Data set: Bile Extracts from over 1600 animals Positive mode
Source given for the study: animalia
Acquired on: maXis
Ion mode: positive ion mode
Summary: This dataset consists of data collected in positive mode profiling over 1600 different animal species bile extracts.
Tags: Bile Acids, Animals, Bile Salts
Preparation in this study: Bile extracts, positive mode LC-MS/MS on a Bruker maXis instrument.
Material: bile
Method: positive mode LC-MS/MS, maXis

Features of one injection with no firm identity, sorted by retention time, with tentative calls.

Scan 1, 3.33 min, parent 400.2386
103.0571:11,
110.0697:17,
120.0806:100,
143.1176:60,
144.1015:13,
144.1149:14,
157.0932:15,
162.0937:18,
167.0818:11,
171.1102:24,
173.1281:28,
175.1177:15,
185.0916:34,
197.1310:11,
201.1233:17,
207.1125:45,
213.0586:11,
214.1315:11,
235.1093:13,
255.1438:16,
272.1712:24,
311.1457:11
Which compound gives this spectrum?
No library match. No formula scored well.

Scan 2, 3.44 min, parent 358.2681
103.0539:7 C8H7+,
110.0722:58,
111.0747:6,
114.0624:7,
120.0811:81 C8H10N+,
132.0996:7,
136.0728:16,
166.0918:12,
173.1280:10 C8H17N2O2+,
193.1083:12,
197.1303:20 C15H17+,
199.1792:100 C11H23N2O+,
200.1812:12,
221.1020:22,
227.1802:10 C17H23+,
235.1264:8,
239.1105:9,
245.1864:24 C12H25N2O3+,
246.1858:10 C16H24NO+,
251.1499:14,
316.1732:8,
338.1836:16
Best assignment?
C18H36N3O4+; most likely C18H35N3O4 as [M+H]+. No structure assigned. A better scan would help confirm this.
Structure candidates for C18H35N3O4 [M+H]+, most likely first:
- Leu-leu-leu, CC(C)CC(N)C(=O)NC(CC(C)C)C(=O)NC(CC(C)C)C(=O)O (5%)
- Leu-Ile-Ile, CCC(C)C(NC(=O)C(NC(=O)C(N)CC(C)C)C(C)CC)C(=O)O (5%)
- Ile-Ile-Ile, CCC(C)C(N)C(=O)NC(C(=O)NC(C(=O)O)C(C)CC)C(C)CC (4%)
- Leu-Leu-Ile, CCC(C)C(NC(=O)C(CC(C)C)NC(=O)C(N)CC(C)C)C(=O)O (4%)
- Ile-Leu-Ile, CCC(C)C(N)C(=O)NC(CC(C)C)C(=O)NC(C(=O)O)C(C)CC (3%)
- not listed (79%)

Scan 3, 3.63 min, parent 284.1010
167.0608:12 C11H7N2+,
185.0697:100 C11H9N2O+ (loss of C4H5NO2),
186.0732:12,
213.0662:21 C12H9N2O2+ (loss of C3H5NO)
Best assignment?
Tentative composition C15H14N3O3+.
Structure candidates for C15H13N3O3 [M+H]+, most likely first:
- 2-(9H-pyrido[3,4-b]indole-3-carbonylamino)propanoic acid, CC(NC(=O)c1cc2c(cn1)[nH]c1ccccc12)C(=O)O (46%)
- not listed (54%)

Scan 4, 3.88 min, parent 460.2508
120.0850:6 C5H14NS+,
126.0228:15 C2H8NO3S+,
129.0647:5,
157.1006:100 C12H13+,
158.1038:15,
159.1212:6 C9H19S+,
171.1187:7 C10H19S+,
183.1170:10 C14H15+,
197.1284:5,
208.0734:4 C14H10NO+,
209.1277:7,
235.1485:5,
317.2288:6,
335.2372:6,
460.2555:4 C26H38NO4S+ precursor
Best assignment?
Tentative composition C26H38NO4S+. Possibly formed in the source.

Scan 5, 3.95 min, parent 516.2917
126.0203:100 C2H8NO3S+,
143.0841:19 C11H11+,
159.1204:24 C9H19S+,
161.1345:22 C9H21S+,
185.1331:30 C14H17+,
197.1290:18,
199.1419:16,
208.0613:49,
209.1271:39,
211.1478:24 C16H19+,
213.1644:29,
225.1636:19 C17H21+,
227.1442:44,
241.1609:17,
241.1946:21 C18H25+,
319.2440:34,
335.2123:24,
335.2303:30,
337.2562:91,
338.2540:29,
462.2656:71 C26H40NO4S+ (loss of 3 H2O),
463.2666:29
What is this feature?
Tentatively Taurocholic acid, CC(CCC(=O)NCCS(=O)(=O)O)C1CCC2C3C(O)CC4CC(O)CCC4(C)C3CC(O)C12C or a related isomer (C26H45NO7S, [M+H]+).

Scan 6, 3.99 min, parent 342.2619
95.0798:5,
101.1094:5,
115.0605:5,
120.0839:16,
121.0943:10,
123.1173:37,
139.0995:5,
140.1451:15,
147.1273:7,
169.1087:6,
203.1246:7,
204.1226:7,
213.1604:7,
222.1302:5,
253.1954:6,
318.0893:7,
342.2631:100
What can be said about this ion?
Tentative composition C19H36NO4+. A better scan would help confirm this.

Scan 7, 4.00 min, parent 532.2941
126.0210:38 C2H8NO3S+,
148.0031:23,
183.1183:12,
199.1475:23 C15H19+,
208.0625:31 C7H14NO4S+,
209.1301:14 C16H17+,
211.1470:21 C16H19+,
227.1414:24 C16H19O+,
235.1491:13,
253.1561:13 C18H21O+,
253.1935:16 C19H25+,
307.2407:15 C23H31+,
317.2269:22,
335.2368:100,
336.2423:21,
337.2499:12 C24H33O+,
353.2459:23 C24H33O2+,
378.1673:12,
411.2374:18,
460.2513:46 C26H38NO4S+ (loss of H8O4),
461.2544:19,
478.2624:41 C26H40NO5S+ (loss of 3 H2O)
Identity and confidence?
Tentative composition C26H46NO8S+.

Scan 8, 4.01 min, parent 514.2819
126.0217:23 C2H8NO3S+,
157.1016:8 C12H13+,
183.1164:8 C14H15+,
185.1311:8 C14H17+,
199.1471:16 C15H19+,
208.0639:16 C7H14NO4S+ (*C(C)CCC(=O)NCCS(=O)(=O)O),
209.1323:13 C16H17+,
211.1469:9 C16H19+,
225.1629:11 C17H21+,
227.1425:38 C16H19O+,
235.1474:15 C18H19+,
253.1574:21 C18H21O+,
317.2250:33 C24H29+,
318.2284:8,
335.2345:100 C24H31O+,
336.2385:26,
353.2455:40 C24H33O2+,
354.2508:11,
460.2499:27 C26H38NO4S+ (loss of 3 H2O),
461.2547:8,
478.2609:23 C26H40NO5S+ (loss of 2 H2O),
496.2740:8 C26H42NO6S+ (loss of H2O)
Which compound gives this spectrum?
[M+H]+ of C26H43NO7S, probably 7-oxo-taurodeoxycholate, CC(CCC(=O)NCCS(=O)(=O)O)C1CCC2C3C(=O)CC4CC(O)CCC4(C)C3CC(O)C12C. Class: Steroids and steroid derivatives.
Structure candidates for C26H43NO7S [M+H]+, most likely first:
- 7-oxo-taurodeoxycholate, CC(CCC(=O)NCCS(=O)(=O)O)C1CCC2C3C(=O)CC4CC(O)CCC4(C)C3CC(O)C12C (70%)
- not listed (30%)

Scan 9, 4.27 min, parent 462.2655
126.0217:87 C2H8NO3S+,
145.1011:25 C11H13+,
147.1174:20 C11H15+,
157.1013:19 C12H13+,
159.1156:37 C12H15+,
161.1346:28 C9H21S+,
185.1329:42 C14H17+,
187.1492:19,
199.1457:40 C15H19+,
208.0654:74 C7H14NO4S+,
209.1306:68 C16H17+,
211.1468:44 C16H19+,
213.1622:59 C16H21+,
225.1610:34 C17H21+,
227.1411:100 C16H19O+,
227.1777:37 C17H23+,
229.1589:20 C16H21O+,
235.1466:20 C18H19+,
319.2436:45,
335.2310:30,
337.2495:56 C24H33O+,
462.2654:58 C26H40NO4S+ precursor
Identity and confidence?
Tentative composition C26H40NO4S+. A better scan would help confirm this.

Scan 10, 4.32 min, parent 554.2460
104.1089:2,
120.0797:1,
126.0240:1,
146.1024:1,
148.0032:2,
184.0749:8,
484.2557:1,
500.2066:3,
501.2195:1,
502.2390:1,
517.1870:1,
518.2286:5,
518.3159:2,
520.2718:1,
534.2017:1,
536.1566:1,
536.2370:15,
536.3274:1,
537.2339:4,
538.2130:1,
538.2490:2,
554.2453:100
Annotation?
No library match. Formula candidates: C27H42NO7P2+ (70% of fragment height). If right, neutral C27H41NO7P2, [M+H]+. Under C27H42NO7P2+: peaks explained: 538.2130 C26H38NO7P2+, 536.2370 C27H40NO6P2+, 501.2195 C24H39O7P2+, 500.2066 C27H36NO4P2+, 120.0797 C8H10N+. Losses from the precursor: H2O to 536.2370, 2 H2O to 518.2286.

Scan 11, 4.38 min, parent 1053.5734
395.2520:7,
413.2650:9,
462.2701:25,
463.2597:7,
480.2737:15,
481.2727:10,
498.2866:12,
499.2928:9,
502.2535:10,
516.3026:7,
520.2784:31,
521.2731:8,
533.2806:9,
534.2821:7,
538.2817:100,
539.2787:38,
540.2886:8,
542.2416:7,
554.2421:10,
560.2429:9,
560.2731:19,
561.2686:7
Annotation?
Composition C52H90N2NaO14S2+; not identified further. A better scan would help confirm this. Some main peaks are unassigned, so the spectrum may be mixed.

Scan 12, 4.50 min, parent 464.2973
121.1004:16 C9H13+,
157.1046:22,
183.1158:24 C14H15+,
197.1305:19 C15H17+,
199.1488:39 C15H19+,
209.1320:29 C16H17+,
210.1330:18 C8H20NO5+,
211.1419:17,
225.1633:17 C17H21+,
227.1417:34 C16H19O+,
229.1577:18 C16H21O+,
235.1501:38 C18H19+,
253.1591:28 C18H21O+,
261.1588:18,
317.2225:29 C24H29+,
319.2411:19 C24H31+,
335.1792:20,
335.2349:100 C24H31O+,
336.2389:25,
353.2497:22 C24H33O2+,
410.2629:16,
428.2758:18 C26H38NO4+ (loss of 2 H2O)
Which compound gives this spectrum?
C26H42NO6+; most likely C26H41NO6 as [M+H]+. No structure assigned. Class: Steroids and steroid derivatives. A better scan would help confirm this.
Structure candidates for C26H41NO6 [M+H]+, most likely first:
- 7-oxo-glycodeoxycholate, CC(CCC(=O)NCC(=O)O)C1CCC2C3C(=O)CC4CC(O)CCC4(C)C3CC(O)C12C (44%)
- not listed (56%)

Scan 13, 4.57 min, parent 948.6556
337.2496:13,
338.2551:4,
412.2826:92,
413.2864:27,
414.2910:5,
430.2932:96,
431.2976:28,
432.2965:4,
448.3035:47,
449.3072:13,
466.3139:100,
467.3171:28,
468.3204:5,
488.2960:70,
504.2621:8,
931.6289:4 C52H87N2O12+ (loss of NH3)
Which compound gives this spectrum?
Tentative composition C52H90N3O12+. Another ion of the same compound would help confirm this.

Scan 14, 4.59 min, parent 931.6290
304.1927:6,
319.2157:6 C22H27N2+,
320.2309:6,
337.2522:35 C24H33O+,
338.2590:9,
412.2149:13,
412.2809:100,
413.2880:19,
430.2921:55 C26H40NO4+,
431.3012:22,
448.2738:6,
448.3095:12,
464.2815:35,
465.2623:10,
465.2979:8,
466.2879:9,
466.3287:13 C30H44NO3+,
486.2711:10 C24H40NO9+,
487.2767:6,
522.2787:17,
538.1829:6,
538.2649:8 C27H40NO10+
Best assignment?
Tentative composition C52H87N2O12+.

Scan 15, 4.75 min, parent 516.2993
126.0228:56 C2H8NO3S+,
147.1151:17 C11H15+,
159.1127:18,
161.1327:17 C12H17+,
175.1499:18 C10H23S+,
199.1471:16 C15H19+,
201.1635:39 C15H21+,
208.0632:32 C7H14NO4S+,
209.1339:21,
211.1450:16,
213.1624:30 C16H21+,
215.1711:28,
227.1440:26,
229.1590:20 C16H21O+,
319.2415:28,
337.2512:54 C24H33O+,
338.2456:15 C23H32NO+,
339.2625:38,
462.2667:64 C26H40NO4S+ (loss of 3 H2O),
463.2671:28,
464.2787:100,
465.2856:26
Best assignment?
[M+H]+ of C26H45NO7S; probably Taurocholic acid, CC(CCC(=O)NCCS(=O)(=O)O)C1CCC2C3C(O)CC4CC(O)CCC4(C)C3CC(O)C12C or a near isomer. Class: Steroids and steroid derivatives.
Structure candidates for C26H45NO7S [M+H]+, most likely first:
- Taurocholic acid, CC(CCC(=O)NCCS(=O)(=O)O)C1CCC2C3C(O)CC4CC(O)CCC4(C)C3CC(O)C12C (32%)
- CC(CCC(=O)NCCS(=O)(=O)O)C1CCC2C3(O)CCC4CC(O)CCC4(C)C3CC(O)C12C (4%)
- CC(CCC(=O)NCCS(=O)(=O)O)C1CCC2C3C(O)CC4CC(O)CCC4(C)C3C(O)CC12C (3%)
- CC(CCC(=O)NCCS(=O)(=O)O)C1CCC2C3CC(O)C4CC(O)CCC4(C)C3CC(O)C12C (3%)
- not listed (58%)

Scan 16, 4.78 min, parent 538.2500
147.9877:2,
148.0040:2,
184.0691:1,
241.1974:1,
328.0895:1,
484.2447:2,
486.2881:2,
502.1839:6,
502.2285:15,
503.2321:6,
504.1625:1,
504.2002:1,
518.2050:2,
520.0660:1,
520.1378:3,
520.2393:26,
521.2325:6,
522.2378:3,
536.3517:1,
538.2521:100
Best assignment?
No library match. Formula candidates: C29H36N3O7+ (56% of fragment height). Losses from the precursor: H2O to 520.2393, 2 H2O to 502.2285.

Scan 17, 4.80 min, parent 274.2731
102.0928:3 C5H12NO+,
106.0867:6 C4H12NO2+,
107.0902:1,
109.1014:1 C8H13+,
119.0721:1,
119.0902:1,
145.1035:1,
151.1439:2,
167.1404:1,
187.1518:1,
193.1553:1,
195.1395:4,
196.1440:1,
212.2343:3,
223.9997:1,
230.2188:1,
230.2451:3 C14H32NO+ (loss of C2H4O),
255.2126:1,
256.2021:1,
256.2645:18 C16H34NO+ (loss of H2O),
257.2656:3,
274.2713:100 C16H36NO2+ precursor
What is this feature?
C16H36NO2+; most likely C16H35NO2 as [M+H]+. No structure assigned.
Structure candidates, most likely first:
- Palmitic acid, CCCCCCCCCCCCCCCC(=O)O as [M+NH4]+ (11%)
- Lauryldiethanolamine, CCCCCCCCCCCCN(CCO)CCO as [M+H]+ (4%)
- not listed (85%)

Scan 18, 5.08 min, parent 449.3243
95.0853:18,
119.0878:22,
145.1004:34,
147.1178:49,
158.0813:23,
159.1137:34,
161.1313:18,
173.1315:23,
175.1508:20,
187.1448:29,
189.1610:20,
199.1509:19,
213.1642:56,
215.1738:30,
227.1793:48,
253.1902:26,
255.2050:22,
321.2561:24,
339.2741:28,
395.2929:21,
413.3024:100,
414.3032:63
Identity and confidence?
Composition C27H45O5+; not identified further. A better scan would help confirm this. Some main peaks are unassigned, so the spectrum may be mixed.

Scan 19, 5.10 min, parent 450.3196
135.1162:25 C10H15+,
147.1187:22,
149.1342:20,
158.0823:17 C7H12NO3+ (*C(C)CCC(=O)NCC(=O)O),
159.1176:24 C12H15+,
161.1306:16 C12H17+,
173.1336:24 C13H17+,
175.1496:25 C13H19+,
177.1257:17 C12H17O+,
187.1461:23 C14H19+,
201.1634:25 C15H21+,
211.1467:26 C16H19+,
213.1657:24 C16H21+,
215.1774:43 C16H23+,
227.1778:18 C17H23+,
229.1593:30 C16H21O+,
229.1950:17 C17H25+,
321.2560:52 C24H33+,
339.2676:73 C24H35O+,
340.2619:28 C23H34NO+,
414.2953:100 C26H40NO3+ (loss of 2 H2O),
415.3023:20
Identity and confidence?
[M+H]+ of C26H43NO5, probably Glycoursodeoxycholic acid, CC(CCC(=O)NCC(=O)O)C1CCC2C3C(O)CC4CC(O)CCC4(C)C3CCC12C. Class: Steroids and steroid derivatives. A better scan would help confirm this.
Structure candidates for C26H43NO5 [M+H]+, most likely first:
- Glycoursodeoxycholic acid, CC(CCC(=O)NCC(=O)O)C1CCC2C3C(O)CC4CC(O)CCC4(C)C3CCC12C (78%)
- glycodeoxycholic acid, CC(CCC(=O)NCC(=O)O)C1CCC2C3CCC4CC(O)CCC4(C)C3CC(O)C12C (3%)
- not listed (19%)

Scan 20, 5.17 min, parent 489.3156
413.3040:5,
414.3088:4,
425.2989:5 C26H42NaO3+ (loss of CH2O2 + H2O),
427.3157:64 C26H44NaO3+ (loss of CH2O3),
428.3177:17,
443.3136:10 C26H44NaO4+ (loss of CH2O2),
445.3253:8 C26H46NaO4+ (loss of CO2),
446.3295:5,
469.2827:4,
471.3061:100 C27H44NaO5+ (loss of H2O),
472.3100:30,
473.3151:7,
487.2783:5,
489.3143:79 C27H46NaO6+ precursor
Identity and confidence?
C27H46NaO6+; most likely C27H46O6 as [M+Na]+. No structure assigned. Class: Steroids and steroid derivatives.
Structure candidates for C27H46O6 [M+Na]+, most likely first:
- CC(CCC(O)C(C)C(=O)O)C1CCC2C3C(O)CC4CC(O)CCC4(C)C3CC(O)C12C (7%)
- CC(CCCC(C)(O)C(=O)O)C1CCC2C3C(O)CC4CC(O)CCC4(C)C3CC(O)C12C (5%)
- not listed (88%)

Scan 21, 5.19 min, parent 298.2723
95.0862:9 C7H11+,
96.0736:9,
97.1006:5 C7H13+,
107.0877:10,
109.0989:9,
110.0980:8,
119.0835:5 C9H11+,
122.0989:4,
133.1022:4 C10H13+,
145.1024:4 C11H13+,
147.1192:5,
155.0797:4,
250.2121:5,
250.2461:33,
251.2640:5,
262.2503:54 C18H32N+ (loss of 2 H2O),
263.2461:10,
280.2625:100 C18H34NO+ (loss of H2O),
281.2256:7,
281.2613:22
Best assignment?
C18H36NO2+; most likely C18H35NO2 as [M+H]+. No structure assigned.

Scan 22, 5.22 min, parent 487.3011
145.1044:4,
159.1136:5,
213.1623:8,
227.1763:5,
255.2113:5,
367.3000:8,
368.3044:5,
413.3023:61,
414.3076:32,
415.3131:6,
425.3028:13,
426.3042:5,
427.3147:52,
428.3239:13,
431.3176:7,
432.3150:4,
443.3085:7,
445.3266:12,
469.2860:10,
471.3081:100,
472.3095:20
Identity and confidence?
Tentative composition C29H43O6+. A better scan would help confirm this.
